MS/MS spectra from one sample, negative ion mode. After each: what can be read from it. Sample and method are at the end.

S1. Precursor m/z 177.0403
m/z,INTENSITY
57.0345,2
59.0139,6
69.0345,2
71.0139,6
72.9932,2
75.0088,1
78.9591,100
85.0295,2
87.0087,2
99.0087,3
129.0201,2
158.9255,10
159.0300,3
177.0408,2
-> Ion formula probably C6H9O6-. Some main peaks are unassigned, so the spectrum may be mixed. The spectrum may be mixed. It comes off at 45 s. Collision energy 60.

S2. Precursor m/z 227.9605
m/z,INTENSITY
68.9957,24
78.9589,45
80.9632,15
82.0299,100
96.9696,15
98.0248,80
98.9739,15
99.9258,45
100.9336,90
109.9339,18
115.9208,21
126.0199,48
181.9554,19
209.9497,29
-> Reads as inorganic or metal-containing ion. It comes off at 48 s. Collision energy 60.

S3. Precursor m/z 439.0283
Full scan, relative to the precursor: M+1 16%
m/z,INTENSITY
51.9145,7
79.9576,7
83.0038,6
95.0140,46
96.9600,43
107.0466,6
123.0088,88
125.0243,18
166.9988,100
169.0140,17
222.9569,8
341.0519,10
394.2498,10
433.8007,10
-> Fragments with one fitting formula: 125.0243 C6H5O3-, 95.0140 C5H3O2-. It comes off at 115 s. Collision energy 60.

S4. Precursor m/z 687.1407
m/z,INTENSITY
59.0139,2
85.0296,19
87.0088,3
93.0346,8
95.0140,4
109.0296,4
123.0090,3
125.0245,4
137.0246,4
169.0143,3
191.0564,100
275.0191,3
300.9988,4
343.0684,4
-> Ion formula probably C28H31O20-. The spectrum may be mixed. It comes off at 116 s. Collision energy 60.
Peaks: 85.0296 C4H5O2-; 93.0346 C6H5O-; 109.0296 C6H5O2-; 125.0245 C6H5O3-; 191.0564 C7H11O6-
Candidates for C14H16O10 [2M-H]-, with the chance of each: Theogallin, O=C(OC1CC(O)(C(=O)O)CC(O)C1O)c1cc(O)c(O)c(O)c1 (0.25); O=C(OC1(C(=O)O)CC(O)C(O)C(O)C1)c1cc(O)c(O)c(O)c1 (0.05); none of these (0.70)

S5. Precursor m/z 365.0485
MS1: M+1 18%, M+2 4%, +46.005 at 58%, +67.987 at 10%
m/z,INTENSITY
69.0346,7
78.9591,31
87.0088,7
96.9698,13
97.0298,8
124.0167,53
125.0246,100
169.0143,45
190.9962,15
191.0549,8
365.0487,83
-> Ion formula probably C14H14NaO10-. This ion alone may not settle the call. It comes off at 75 s. Collision energy 60.
Peaks: 69.0346 C4H5O-; 87.0088 C3H3O3-; 97.0298 C5H5O2-; 124.0167 C6H4O3-•; 125.0246 C6H5O3-; 169.0143 C7H5O5-; 190.9962 C7H4NaO5-; 365.0487 precursor

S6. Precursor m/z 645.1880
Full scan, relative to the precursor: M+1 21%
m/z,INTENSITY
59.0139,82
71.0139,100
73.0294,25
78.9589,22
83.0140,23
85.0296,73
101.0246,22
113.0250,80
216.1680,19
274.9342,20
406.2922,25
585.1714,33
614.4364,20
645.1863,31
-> Ion C24H37O20-, likely [M-H]- of C24H38O20; structure open. It comes off at 150 s. Collision energy 60.
Peaks: 59.0139 C2H3O2-; 71.0139 C3H3O2-; 73.0294 C3H5O2-; 83.0140 C4H3O2-; 85.0296 C4H5O2-; 101.0246 C4H5O3-; 113.0250 C5H5O3-; 645.1863 precursor

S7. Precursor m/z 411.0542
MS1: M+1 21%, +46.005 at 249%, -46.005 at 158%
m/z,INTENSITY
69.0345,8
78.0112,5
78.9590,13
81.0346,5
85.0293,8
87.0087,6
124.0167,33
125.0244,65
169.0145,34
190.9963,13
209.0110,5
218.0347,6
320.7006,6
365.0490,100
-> Ion formula probably C15H16NaO12-. This ion alone may not settle the call. It comes off at 114 s. Collision energy 60.
Peaks: 69.0345 C4H5O-; 81.0346 C5H5O-; 85.0293 C4H5O2-; 87.0087 C3H3O3-; 124.0167 C6H4O3-•; 125.0244 C6H5O3-; 169.0145 C7H5O5-; 190.9963 C7H4NaO5-; 365.0490 C14H14NaO10- loss of CH2O2

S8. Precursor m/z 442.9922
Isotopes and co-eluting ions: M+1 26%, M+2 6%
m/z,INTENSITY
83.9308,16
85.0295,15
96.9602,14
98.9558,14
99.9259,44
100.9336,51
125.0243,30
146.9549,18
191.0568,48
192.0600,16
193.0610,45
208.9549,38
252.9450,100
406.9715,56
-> Reads as inorganic or metal-containing ion. It comes off at 110 s. Collision energy 60.

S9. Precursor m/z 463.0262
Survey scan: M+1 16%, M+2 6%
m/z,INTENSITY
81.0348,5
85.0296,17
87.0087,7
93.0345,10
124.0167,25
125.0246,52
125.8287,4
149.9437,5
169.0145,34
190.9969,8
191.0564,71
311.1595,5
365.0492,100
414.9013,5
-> Losses from the precursor: H3PO4 to 365.0492. Ranked ion formulas (unconfirmed): C9H21O17P2- 0.90. The first would be C9H22O17P2 as [M-H]-. Under C9H21O17P2-: fragments: 365.0492 C9H18O13P-, 191.0564 C7H11O6-, 190.9969 C2H8O8P-, 169.0145 C7H5O5-, 125.0246 C6H5O3-, 93.0345 C6H5O-, 87.0087 C3H3O3-, 85.0296 C4H5O2-, 81.0348 C5H5O-. It comes off at 110 s. Collision energy 60.

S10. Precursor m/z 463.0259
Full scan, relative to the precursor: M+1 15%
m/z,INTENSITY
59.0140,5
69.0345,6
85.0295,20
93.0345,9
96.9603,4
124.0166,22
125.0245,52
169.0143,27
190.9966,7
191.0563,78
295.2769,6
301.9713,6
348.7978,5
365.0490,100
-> Losses from the precursor: H3PO4 to 365.0490. Fragments with one fitting formula: 125.0245 C6H5O3-, 93.0345 C6H5O-, 85.0295 C4H5O2-, 69.0345 C4H5O-. It comes off at 72 s. Collision energy 60.

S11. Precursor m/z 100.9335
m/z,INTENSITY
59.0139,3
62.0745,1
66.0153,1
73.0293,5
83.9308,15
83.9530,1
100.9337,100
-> No annotation. It comes off at 168 s. Collision energy 60.

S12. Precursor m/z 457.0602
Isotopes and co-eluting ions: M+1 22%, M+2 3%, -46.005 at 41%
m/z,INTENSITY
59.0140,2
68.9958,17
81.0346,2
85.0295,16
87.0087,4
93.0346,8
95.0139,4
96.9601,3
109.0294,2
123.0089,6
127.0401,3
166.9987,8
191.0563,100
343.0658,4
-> Ion formula probably C16H16F3O12-. This ion alone may not settle the call. It comes off at 114 s. Collision energy 60.
Peaks: 68.9958 CF3-; 85.0295 C4H5O2-; 87.0087 C3H3O3-; 93.0346 C6H5O-; 191.0563 C7H11O6-

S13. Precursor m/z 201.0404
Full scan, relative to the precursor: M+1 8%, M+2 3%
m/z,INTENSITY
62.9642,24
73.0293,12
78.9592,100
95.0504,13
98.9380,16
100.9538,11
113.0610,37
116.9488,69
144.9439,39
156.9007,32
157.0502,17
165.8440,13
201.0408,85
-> Ion C8H9O6-, likely [M-H]- of C8H10O6; structure open. Some main peaks are unassigned, so the spectrum may be mixed. It comes off at 92 s. Collision energy 60.

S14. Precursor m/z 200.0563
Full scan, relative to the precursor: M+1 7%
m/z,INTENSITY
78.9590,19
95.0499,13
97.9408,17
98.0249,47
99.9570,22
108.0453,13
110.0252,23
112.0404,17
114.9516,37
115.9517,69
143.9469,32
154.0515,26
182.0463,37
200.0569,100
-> Ion formula probably C8H10NO5-. It comes off at 87 s. Collision energy 60.

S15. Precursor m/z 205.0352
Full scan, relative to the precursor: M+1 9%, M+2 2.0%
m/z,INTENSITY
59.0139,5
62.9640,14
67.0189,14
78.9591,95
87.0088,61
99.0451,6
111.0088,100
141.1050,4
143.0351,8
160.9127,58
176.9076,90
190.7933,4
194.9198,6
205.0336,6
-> Ion C7H9O7-, likely [M-H]- of C7H10O7; structure open. Some main peaks are unassigned, so the spectrum may be mixed. It comes off at 142 s. Collision energy 60.

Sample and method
Sample origin: Quercus ilex
Mass spectrometer: Thermo Q Exactive Orbitrap
Method: negative mode
Time: day 12
Material: leaf
Treatment: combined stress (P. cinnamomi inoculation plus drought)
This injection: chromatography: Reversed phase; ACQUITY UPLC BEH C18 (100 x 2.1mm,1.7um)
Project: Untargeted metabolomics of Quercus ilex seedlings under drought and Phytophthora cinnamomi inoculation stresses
